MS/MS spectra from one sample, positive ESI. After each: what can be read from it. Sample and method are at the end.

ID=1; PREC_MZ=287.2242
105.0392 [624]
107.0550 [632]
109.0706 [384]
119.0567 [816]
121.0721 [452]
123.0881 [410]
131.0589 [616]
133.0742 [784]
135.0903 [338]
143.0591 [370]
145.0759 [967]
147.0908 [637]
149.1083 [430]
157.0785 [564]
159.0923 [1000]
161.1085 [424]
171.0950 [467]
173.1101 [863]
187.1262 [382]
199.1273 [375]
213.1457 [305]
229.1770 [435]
Unassigned. RT 244 s.

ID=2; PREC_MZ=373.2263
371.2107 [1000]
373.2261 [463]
Tentative composition C25H29N2O+. This scan alone may not settle the call. RT 252 s.

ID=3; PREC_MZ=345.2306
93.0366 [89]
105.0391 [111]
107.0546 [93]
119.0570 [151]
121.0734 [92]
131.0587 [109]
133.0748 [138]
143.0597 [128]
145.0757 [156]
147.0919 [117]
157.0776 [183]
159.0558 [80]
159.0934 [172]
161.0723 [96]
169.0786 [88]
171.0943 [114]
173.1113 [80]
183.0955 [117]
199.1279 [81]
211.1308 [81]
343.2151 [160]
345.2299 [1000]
Unknown. RT 268 s.

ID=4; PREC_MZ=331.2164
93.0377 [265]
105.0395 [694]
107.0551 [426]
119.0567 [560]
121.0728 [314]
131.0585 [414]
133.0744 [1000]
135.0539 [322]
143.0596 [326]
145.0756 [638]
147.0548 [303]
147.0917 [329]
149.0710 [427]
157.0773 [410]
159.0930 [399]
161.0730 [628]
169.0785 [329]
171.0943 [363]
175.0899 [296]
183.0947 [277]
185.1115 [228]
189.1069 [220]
Unassigned. RT 271 s.

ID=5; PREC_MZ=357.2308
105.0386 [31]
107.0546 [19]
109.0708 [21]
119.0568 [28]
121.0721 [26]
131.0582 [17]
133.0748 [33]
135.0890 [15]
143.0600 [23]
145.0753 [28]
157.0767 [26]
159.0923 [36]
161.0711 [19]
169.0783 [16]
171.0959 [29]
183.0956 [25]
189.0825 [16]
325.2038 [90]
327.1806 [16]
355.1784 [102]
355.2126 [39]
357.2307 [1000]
Precursor loses CH4O to 325.2038. RT 299 s.

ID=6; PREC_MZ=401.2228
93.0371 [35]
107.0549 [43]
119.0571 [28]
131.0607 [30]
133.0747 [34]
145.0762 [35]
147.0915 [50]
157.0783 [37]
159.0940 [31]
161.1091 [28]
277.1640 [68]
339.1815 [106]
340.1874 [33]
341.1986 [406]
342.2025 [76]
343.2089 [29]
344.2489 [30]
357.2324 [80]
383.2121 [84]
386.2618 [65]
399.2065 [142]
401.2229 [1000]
Precursor loses H2O to 383.2121, CO2 to 357.2324. RT 302 s.

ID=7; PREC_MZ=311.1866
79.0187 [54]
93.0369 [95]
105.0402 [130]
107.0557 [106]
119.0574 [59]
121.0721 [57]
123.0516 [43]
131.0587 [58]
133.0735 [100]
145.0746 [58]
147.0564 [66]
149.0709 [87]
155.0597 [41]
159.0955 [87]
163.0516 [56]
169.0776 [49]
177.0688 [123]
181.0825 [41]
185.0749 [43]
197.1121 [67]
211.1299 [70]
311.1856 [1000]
Unassigned. RT 317 s.

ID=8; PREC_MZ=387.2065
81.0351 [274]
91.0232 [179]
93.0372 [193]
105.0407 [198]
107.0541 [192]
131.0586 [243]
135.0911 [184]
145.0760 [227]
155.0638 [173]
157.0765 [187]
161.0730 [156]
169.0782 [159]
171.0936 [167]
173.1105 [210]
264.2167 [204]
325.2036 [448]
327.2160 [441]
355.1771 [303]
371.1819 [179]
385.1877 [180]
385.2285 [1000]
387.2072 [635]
Small ions: 135.0911 C8H11N2+. RT 326 s.

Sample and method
Organism or sample type: Sarcophyton glaucum
MS platform: maXis
Sample: latitude and longitude as deposited: 7.27 N, 134.53 E; genotype: clade D; method: C18 reverse phase, ESI positive, maXis; material: soft coral tissue, dried; extract: dichloromethane-methanol (1:1)
Title: Sarcophyton coral samples from Palau
